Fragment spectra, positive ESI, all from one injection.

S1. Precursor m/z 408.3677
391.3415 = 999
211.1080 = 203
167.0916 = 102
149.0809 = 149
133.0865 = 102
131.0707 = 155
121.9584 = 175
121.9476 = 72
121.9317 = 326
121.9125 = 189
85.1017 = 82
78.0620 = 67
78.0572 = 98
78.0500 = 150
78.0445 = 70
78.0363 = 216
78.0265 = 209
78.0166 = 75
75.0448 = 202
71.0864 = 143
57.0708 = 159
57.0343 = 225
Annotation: Formula: undetermined. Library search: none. Retention 147 s.

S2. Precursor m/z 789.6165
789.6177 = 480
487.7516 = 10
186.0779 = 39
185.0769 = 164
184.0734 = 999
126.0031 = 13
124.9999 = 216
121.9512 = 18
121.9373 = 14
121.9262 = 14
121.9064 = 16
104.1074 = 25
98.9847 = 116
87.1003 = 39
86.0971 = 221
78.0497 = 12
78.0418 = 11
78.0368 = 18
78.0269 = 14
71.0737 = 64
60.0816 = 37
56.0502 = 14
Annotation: Likely the lipid PC 36:1 (C44H86NO8P, [M+H]+). What was isolated is the M+1 isotope of that ion. Retention 177 s.

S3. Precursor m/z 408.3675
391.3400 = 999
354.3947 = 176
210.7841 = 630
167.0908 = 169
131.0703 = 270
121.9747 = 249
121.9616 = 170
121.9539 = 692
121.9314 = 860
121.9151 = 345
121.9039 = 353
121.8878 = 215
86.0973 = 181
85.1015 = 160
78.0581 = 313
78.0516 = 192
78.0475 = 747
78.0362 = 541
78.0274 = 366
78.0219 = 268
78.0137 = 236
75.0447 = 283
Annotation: Formula: undetermined. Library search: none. Retention 183 s.

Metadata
Sample origin: Mus musculus
Mass spectrometer: Thermo Q Exactive HF hybrid Orbitrap
Study design: Mouse pancreatic cancer cells were treated with the glutamine antagonist DON, its pro-drug DRP-104, or vehicle to study effects on cellular metabolism. The design compares treated and vehicle cells by untargeted HILIC LC-MS metabolomics.
Treatment: vehicle (control)
Material: cultured cells
This injection: vehicle: Vehicle; chromatography: HILIC; SeQuant ZIC- pHILIC (150 x 2.1mm, 5um)
Project: Targeting Pancreatic Cancer Metabolic Dependencies through Glutamine Antagonism.
Repository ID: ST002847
